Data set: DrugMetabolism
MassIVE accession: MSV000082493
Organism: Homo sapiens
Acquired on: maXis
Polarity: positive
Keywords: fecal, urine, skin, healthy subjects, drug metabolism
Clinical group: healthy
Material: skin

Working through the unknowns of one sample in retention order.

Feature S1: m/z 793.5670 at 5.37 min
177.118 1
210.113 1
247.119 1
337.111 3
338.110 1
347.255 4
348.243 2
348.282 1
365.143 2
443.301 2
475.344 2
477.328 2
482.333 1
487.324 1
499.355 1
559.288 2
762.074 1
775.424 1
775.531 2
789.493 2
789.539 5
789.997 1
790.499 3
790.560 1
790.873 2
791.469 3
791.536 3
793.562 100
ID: Tentative composition C40H82NaO13+. This ion alone may not settle the call.

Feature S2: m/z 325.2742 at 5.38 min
81.064 9
95.081 7
109.098 5
121.097 10
123.077 3
123.115 9
127.108 12
135.115 3
139.108 8
141.125 75
142.128 7
153.126 7 C10H17O+
169.120 11 C10H17O2+
169.158 19 C11H21O+
183.137 82 C11H19O2+
184.141 11
233.223 8 C17H29+
251.237 52 C17H31O+
252.239 9
261.221 9 C18H29O+
279.232 100 C18H31O2+
280.235 18
325.273 28 C20H37O3+ (precursor)
ID: A weak lead: FA 18:2;O ethyl ester, C20H36O3, [M+H]+. Confidence 0.51.

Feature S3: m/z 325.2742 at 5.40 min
81.065 5
83.081 5
95.082 4
121.099 8 C9H13+
123.115 11 C9H15+
133.101 5 C10H13+
135.112 6
137.098 5
137.132 10 C10H17+
141.125 32 C9H17O+
153.125 21
155.145 4
163.147 6 C12H19+
169.158 11 C11H21O+
183.136 36 C11H19O2+
184.150 5
187.146 4
197.190 4
217.141 5
233.227 5 C17H29+
244.214 4
251.237 49 C17H31O+
261.218 19 C18H29O+
263.235 7 C18H31O+
264.243 4
279.231 100 C18H31O2+
280.237 23
325.276 32 C20H37O3+ (precursor)
ID: A weak lead: FA 18:2;O ethyl ester, C20H36O3, [M+H]+. Confidence 0.55.

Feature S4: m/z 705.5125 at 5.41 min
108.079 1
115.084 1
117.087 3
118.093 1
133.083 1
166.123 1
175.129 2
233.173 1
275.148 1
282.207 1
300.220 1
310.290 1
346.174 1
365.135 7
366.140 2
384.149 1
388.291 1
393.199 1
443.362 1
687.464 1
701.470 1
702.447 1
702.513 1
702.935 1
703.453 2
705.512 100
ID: Tentative composition C36H74NaO11+. This ion alone may not settle the call.

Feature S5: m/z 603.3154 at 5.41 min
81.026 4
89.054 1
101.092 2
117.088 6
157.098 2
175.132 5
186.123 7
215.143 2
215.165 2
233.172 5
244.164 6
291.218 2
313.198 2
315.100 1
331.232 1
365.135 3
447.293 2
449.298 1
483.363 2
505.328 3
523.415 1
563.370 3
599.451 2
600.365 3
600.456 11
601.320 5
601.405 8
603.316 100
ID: Tentative composition C28H51NaO10P+. What was isolated is the M+2 isotope of that ion.

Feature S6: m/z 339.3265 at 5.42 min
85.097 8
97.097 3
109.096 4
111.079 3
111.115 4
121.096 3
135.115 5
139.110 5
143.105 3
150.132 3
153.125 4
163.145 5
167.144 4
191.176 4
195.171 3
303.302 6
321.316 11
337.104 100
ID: Tentative composition C22H43O2+. Some main peaks are unassigned, so the spectrum may be mixed.

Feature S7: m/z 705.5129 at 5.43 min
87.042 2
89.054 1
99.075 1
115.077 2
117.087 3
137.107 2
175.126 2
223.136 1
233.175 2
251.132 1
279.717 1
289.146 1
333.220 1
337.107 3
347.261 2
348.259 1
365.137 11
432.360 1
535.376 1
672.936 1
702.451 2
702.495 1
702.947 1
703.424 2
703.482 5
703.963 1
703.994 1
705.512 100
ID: Tentative composition C36H74NaO11+. This ion alone may not settle the call.

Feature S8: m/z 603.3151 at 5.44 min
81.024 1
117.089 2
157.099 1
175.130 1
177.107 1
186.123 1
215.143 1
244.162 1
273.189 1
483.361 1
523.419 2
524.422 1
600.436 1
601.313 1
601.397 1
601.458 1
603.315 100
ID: Tentative composition C28H51NaO10P+. What was isolated is the M+2 isotope of that ion.

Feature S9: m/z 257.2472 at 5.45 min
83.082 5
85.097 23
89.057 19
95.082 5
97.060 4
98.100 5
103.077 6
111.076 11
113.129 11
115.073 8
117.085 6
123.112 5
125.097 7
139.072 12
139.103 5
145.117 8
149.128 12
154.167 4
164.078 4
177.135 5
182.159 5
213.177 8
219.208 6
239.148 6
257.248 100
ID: Ion C16H33O2+, likely [M+H]+ of C16H32O2; structure open.

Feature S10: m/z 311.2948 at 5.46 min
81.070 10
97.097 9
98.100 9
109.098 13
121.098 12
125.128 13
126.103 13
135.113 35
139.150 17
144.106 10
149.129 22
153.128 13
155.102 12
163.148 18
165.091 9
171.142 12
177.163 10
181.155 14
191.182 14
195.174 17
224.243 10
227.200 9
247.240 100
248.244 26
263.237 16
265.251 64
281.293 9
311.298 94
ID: Mass differences fit C2H6O to 265.251. By mass alone: 153.128 C10H17O+, 81.070 C6H9+. No confident formula. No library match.

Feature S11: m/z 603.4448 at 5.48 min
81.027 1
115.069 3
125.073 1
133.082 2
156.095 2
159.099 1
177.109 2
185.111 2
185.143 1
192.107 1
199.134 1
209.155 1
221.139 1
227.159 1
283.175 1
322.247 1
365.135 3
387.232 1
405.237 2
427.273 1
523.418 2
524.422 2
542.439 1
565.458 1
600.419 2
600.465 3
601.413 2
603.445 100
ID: Composition C31H64NaO9+; not identified further. This ion alone may not settle the call.

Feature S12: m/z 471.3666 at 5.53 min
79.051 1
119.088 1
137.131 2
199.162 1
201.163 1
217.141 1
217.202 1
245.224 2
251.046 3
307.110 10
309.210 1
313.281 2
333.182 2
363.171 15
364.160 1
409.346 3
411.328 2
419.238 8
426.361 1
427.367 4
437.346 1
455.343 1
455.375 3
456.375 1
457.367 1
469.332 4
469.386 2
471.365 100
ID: Tentative composition C25H52NaO6+. This ion alone may not settle the call.

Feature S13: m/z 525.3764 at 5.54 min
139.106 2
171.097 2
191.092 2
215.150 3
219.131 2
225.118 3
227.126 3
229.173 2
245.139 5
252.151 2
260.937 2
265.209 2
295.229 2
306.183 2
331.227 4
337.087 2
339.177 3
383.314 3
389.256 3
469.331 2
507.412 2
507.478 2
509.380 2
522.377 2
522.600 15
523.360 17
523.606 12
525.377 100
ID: Tentative composition C28H54NaO7+. A better scan would help confirm this.

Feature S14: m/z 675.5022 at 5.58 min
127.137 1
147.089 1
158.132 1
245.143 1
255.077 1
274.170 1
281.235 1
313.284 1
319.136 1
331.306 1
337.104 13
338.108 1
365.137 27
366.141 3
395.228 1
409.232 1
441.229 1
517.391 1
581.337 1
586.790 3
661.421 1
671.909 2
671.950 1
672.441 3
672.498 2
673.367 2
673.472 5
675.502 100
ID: Tentative composition C35H72NaO10+. This ion alone may not settle the call.

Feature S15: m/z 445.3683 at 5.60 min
97.063 6 C6H9O+
117.088 7
135.113 7
151.071 6
169.084 11 C9H13O3+
173.092 8
191.181 9
219.138 6 C14H19O2+
219.208 6 C16H27+
245.151 7 C16H21O2+
269.187 11
273.258 5 C20H33+
287.199 15 C19H27O2+
301.215 7 C20H29O2+
311.238 6
315.228 7 C21H31O2+
343.265 7 C23H35O2+
381.349 9 C28H45+
387.328 7 C26H43O2+
391.344 7
409.346 48 C29H45O+
410.345 10
411.366 11
427.356 73 C29H47O2+
428.363 23
429.379 7
443.336 53
445.367 100 C29H49O3+ (precursor)
ID: Tentative composition C29H49O3+. Confidence 0.88.
Possible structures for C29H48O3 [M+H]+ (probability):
0.14 CCC(CCC(C)C1CCC2C1(C)CCC1C23C=CC2(CC(O)CCC12C)OO3)C(C)C
0.04 CC(C)C(C)C(C)CC(C)C1CCC2C1(C)CCC1C23C=CC2(CC(O)CCC12C)OO3
0.82 other

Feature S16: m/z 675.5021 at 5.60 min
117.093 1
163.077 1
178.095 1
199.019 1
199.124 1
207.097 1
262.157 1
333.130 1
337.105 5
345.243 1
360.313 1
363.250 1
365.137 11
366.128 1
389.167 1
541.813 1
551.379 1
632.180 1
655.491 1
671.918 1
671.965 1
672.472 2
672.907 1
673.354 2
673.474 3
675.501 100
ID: Tentative composition C35H72NaO10+. This ion alone may not settle the call.

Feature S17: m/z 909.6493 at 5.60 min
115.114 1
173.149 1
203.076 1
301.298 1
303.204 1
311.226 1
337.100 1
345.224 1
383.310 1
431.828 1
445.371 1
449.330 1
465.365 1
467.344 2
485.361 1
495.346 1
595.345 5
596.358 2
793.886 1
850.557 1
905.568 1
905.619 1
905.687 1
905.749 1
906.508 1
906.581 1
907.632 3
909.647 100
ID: Tentative composition C46H94NaO15+. This ion alone may not settle the call.

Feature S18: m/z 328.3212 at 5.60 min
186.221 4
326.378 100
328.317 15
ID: Tentative composition C20H42NO2+. Some main peaks are unassigned, so the spectrum may be mixed.

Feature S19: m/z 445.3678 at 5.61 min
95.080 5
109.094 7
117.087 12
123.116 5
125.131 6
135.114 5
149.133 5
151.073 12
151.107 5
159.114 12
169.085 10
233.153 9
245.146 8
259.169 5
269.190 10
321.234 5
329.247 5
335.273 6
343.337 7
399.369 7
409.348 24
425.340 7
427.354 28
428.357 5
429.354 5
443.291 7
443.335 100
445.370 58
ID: Tentative composition C29H49O3+.
